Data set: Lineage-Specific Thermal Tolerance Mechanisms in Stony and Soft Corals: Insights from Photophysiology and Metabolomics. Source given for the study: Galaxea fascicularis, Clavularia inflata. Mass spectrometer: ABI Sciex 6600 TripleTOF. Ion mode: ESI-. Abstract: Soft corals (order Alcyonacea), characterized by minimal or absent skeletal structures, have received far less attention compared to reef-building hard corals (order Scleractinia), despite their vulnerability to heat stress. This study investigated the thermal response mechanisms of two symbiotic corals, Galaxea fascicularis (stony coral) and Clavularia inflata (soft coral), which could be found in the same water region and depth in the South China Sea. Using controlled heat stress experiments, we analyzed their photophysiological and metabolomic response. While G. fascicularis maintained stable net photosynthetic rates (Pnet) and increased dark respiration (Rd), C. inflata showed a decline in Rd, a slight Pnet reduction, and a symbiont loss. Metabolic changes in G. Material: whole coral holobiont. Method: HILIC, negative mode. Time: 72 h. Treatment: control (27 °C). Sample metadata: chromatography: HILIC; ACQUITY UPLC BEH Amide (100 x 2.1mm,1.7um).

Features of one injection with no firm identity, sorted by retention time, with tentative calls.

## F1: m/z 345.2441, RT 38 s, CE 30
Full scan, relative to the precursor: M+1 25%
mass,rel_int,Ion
59.0148,7,C2H3O2-
135.1174,13,C10H15-
137.0971,31,C9H13O-
153.1293,15,C10H17O-
163.1492,100,C12H19-
197.1179,37,C11H17O3-
209.1185,7,C12H17O3-
301.2518,16,
327.2295,11,
345.2424,92,C22H33O3- (precursor)
-> A weak lead: FA 22:5;O, C22H34O3, [M-H]-.

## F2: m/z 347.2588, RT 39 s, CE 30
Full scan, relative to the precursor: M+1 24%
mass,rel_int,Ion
59.0144,7,C2H3O2-
155.1048,14,
163.1480,37,
183.1023,51,C10H15O3-
220.1091,6,
257.2272,5,C19H29- (loss of C3H6O3)
285.2591,11,C21H33- (loss of CH2O3)
303.2714,10,
329.2475,34,C22H33O2- (loss of H2O)
347.2591,100,C22H35O3- (precursor)
-> The ion is C22H35O3-. This scan alone may not settle the call.

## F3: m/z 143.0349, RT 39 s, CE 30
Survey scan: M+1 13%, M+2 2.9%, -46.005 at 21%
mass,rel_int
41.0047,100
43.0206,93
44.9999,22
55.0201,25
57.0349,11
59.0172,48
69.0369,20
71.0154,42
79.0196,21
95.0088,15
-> The ion is C6H7O4-. Another ion of the same compound would help confirm this. Some main peaks are unassigned, so the spectrum may be mixed.

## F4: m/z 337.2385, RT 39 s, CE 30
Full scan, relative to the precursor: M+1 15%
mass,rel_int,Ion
59.0160,5,
81.0354,2,
112.0427,4,
151.0779,2,
157.0884,2,
179.1394,3,
255.2309,19,
275.2353,11,
319.2271,100,C20H31O3- (loss of H2O)
337.2357,18,C20H33O4- (precursor)
-> A weak lead: FA 18:3, C18H30O2, [M+CH3COO]-. Another ion of the same compound would help confirm this.

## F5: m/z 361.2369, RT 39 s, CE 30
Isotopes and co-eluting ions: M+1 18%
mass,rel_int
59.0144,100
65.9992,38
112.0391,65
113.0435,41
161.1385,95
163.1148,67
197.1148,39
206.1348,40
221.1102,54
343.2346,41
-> Best ion formula, uncertain: C22H33O4-. Another ion of the same compound would help confirm this. Some main peaks are unassigned, so the spectrum may be mixed.

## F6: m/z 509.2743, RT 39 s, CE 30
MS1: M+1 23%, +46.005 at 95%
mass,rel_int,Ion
89.0235,2,
101.0243,2,
119.0355,2,
161.0445,4,
175.1488,2,
229.1976,25,
253.0915,100,C9H17O8-
255.2308,3,
273.1859,40,C18H25O2-
281.2457,6,
-> Probably MGMG 18:5, C27H42O9, as [M-H]-.

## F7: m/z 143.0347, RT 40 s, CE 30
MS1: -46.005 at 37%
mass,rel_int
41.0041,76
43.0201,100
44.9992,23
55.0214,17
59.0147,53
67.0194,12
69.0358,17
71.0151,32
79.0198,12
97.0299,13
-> The ion is C6H7O4-. Another ion of the same compound would help confirm this.

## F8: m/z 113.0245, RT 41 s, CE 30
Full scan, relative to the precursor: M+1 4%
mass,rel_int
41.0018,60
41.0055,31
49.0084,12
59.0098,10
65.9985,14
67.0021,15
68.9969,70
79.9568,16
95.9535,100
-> Best ion formula, uncertain: C5H5O3-. This scan alone may not settle the call. Some main peaks are unassigned, so the spectrum may be mixed.

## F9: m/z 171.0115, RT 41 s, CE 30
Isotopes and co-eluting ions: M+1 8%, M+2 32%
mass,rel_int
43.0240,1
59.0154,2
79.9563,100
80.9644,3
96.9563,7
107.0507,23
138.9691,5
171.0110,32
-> Best ion formula, uncertain: C7H5O5-. What was isolated is the M+2 isotope of that ion.

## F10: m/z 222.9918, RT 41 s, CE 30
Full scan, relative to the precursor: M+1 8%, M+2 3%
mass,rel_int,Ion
59.0203,10,
68.0167,14,
68.9999,11,
71.0136,30,C3H3O2-
79.9572,100,
80.9658,30,HO3S-
97.0300,12,C5H5O2-
113.0251,49,C5H5O3-
126.9040,57,
191.9745,29,
-> Ion C6H7O7S-, likely [M-H]- of C6H8O7S; structure open. This scan alone may not settle the call.
Possible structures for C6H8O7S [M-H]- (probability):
0.16 4-ethenoxy-4-oxo-3-sulfobutanoic acid, C=COC(=O)C(CC(=O)O)S(=O)(=O)O
0.04 4-ethenoxy-4-oxo-2-sulfobutanoic acid, C=COC(=O)CC(C(=O)O)S(=O)(=O)O
0.80 something else

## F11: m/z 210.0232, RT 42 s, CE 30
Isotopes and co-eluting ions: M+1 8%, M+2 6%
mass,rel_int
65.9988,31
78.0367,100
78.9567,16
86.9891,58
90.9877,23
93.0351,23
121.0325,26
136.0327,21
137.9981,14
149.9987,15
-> Best ion formula, uncertain: C9H8NO3S-. This scan alone may not settle the call. Some main peaks are unassigned, so the spectrum may be mixed.

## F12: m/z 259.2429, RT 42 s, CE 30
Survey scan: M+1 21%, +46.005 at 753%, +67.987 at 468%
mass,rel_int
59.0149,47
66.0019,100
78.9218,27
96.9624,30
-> Best ion formula, uncertain: C19H31-. May be an in-source fragment. Some main peaks are unassigned, so the spectrum may be mixed.

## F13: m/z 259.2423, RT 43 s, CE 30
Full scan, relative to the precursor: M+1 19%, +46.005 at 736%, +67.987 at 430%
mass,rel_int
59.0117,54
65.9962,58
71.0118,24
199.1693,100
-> Best ion formula, uncertain: C19H31-. May be an in-source fragment. Some main peaks are unassigned, so the spectrum may be mixed.

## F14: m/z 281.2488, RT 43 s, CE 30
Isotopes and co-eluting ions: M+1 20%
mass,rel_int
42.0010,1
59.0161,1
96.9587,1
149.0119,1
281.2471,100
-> Best ion formula, uncertain: C18H33O2-.

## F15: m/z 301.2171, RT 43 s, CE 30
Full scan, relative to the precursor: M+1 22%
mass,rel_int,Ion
59.0145,100,C2H3O2-
71.0131,21,C3H3O2-
96.9583,12,
121.1059,14,
135.1178,25,C10H15-
157.1187,14,
229.2021,23,
265.1991,12,
283.2032,13,
301.2168,66,C20H29O2- (precursor)
-> Ion C20H29O2-, likely [M-H]- of C20H30O2; structure open. This scan alone may not settle the call.

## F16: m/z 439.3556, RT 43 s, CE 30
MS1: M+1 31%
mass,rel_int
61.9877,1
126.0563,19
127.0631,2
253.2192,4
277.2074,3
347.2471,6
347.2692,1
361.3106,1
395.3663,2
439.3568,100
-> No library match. Tentative formulas, best first: C25H47N2O4-, score 0.15. Neutral losses: CO2 to 395.3663. By mass alone: 126.0563 C6H8NO2-.

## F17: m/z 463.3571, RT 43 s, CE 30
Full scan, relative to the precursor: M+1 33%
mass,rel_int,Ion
59.0140,3,C2H3O2-
209.1428,5,
227.2011,59,C14H27O2-
253.0982,3,
283.2677,6,
301.2163,6,C20H29O2-
385.3154,4,
419.3637,9,
419.3828,2,
463.3559,100,C32H47O2- (precursor)
-> Probably FA 32:8, C32H48O2, as [M-H]-. This scan alone may not settle the call.

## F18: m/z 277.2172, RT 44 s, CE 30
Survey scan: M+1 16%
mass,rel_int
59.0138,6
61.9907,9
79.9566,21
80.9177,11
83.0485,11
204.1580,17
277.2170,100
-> Best ion formula, uncertain: C18H29O2-.

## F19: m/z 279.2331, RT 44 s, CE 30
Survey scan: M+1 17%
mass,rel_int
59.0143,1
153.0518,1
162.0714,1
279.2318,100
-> Best ion formula, uncertain: C18H31O2-.

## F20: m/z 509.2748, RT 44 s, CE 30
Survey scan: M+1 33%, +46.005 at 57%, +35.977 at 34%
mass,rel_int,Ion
89.0248,3,
161.0449,9,C6H9O5-
175.1476,4,
229.1947,22,
253.0914,100,C9H17O8-
273.1853,34,C18H25O2-
281.2441,5,
303.2173,3,
303.2343,3,
403.2632,3,
-> Probably MGMG 18:5, C27H42O9, as [M-H]-.

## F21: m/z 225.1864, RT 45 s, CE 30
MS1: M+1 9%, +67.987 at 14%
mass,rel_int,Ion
44.9975,16,CHO2-
59.0135,100,C2H3O2-
80.9663,10,
97.0315,6,
149.0065,28,
-> A weak lead: FA 14:1, C14H26O2, [M-H]-.

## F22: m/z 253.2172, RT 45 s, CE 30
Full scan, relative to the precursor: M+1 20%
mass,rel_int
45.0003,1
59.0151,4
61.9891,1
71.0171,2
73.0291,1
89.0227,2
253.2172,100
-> The ion is C16H29O2-. This scan alone may not settle the call.

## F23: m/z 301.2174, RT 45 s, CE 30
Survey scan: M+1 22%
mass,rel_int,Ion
59.0147,100,C2H3O2-
113.0474,7,
135.1172,11,C10H15-
155.1090,8,
177.0923,8,C11H13O2-
229.1903,8,
257.2242,20,
281.2534,15,
283.1818,11,
301.2169,21,C20H29O2- (precursor)
-> Ion C20H29O2-, likely [M-H]- of C20H30O2; structure open.

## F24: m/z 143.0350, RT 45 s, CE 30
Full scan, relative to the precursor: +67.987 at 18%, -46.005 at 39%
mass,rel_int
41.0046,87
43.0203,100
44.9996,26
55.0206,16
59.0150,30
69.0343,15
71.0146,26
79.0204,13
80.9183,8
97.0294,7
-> The ion is C6H7O4-. Another ion of the same compound would help confirm this.

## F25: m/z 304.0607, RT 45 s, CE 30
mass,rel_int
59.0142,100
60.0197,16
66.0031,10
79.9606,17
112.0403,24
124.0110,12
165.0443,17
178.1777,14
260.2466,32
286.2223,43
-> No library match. Formula: undetermined. By mass alone: 112.0403 C5H6NO2-, 59.0142 C2H3O2-. The spectrum may be mixed.

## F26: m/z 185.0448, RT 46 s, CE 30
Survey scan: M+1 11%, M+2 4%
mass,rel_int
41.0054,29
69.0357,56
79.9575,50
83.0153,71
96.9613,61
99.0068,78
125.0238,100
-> The ion is C8H9O5-. This scan alone may not settle the call.

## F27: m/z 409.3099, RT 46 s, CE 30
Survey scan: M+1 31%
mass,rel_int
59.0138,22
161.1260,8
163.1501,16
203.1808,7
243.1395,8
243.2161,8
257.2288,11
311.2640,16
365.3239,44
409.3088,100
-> Best ion formula, uncertain: C28H41O2-.

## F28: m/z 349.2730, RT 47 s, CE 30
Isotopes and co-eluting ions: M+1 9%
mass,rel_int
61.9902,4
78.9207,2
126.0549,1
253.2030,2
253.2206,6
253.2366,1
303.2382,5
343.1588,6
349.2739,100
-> The ion is C22H37O3-. Another ion of the same compound would help confirm this.

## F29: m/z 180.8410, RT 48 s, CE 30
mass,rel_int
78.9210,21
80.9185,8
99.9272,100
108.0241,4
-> Likely inorganic or metal-containing ion.

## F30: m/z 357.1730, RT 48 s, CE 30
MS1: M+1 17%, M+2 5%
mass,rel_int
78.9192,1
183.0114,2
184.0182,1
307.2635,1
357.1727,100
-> Best ion formula, uncertain: C19H22FN4O2-. This scan alone may not settle the call.

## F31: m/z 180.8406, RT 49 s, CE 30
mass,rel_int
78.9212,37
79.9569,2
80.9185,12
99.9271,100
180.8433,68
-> Likely inorganic or metal-containing ion.

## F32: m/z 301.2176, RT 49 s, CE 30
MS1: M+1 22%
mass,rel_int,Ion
59.0137,100,C2H3O2-
121.1026,8,C9H13-
135.1170,6,C10H15-
203.1801,7,C15H23- (loss of C5H6O2)
229.1944,8,
255.2324,19,
257.2234,7,
257.2342,6,
283.2632,7,
301.2186,20,C20H29O2- (precursor)
-> Ion C20H29O2-, likely [M-H]- of C20H30O2; structure open. This scan alone may not settle the call.

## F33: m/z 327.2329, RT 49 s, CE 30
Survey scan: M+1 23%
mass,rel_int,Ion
59.0138,100,C2H3O2-
133.1011,7,
135.1160,9,
161.1344,9,C12H17-
187.1528,6,
229.1994,14,
255.2094,8,
281.2483,10,
283.2400,25,
327.2325,9,C22H31O2- (precursor)
-> A weak lead: FA 22:6, C22H32O2, [M-H]-.

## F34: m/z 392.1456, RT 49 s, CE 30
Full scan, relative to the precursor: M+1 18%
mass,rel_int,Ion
78.9194,2,
124.0422,5,
127.0419,1,
142.0513,100,C6H8NO3-
254.2327,2,
-> Best ion formula, uncertain: C18H22N3O7-.
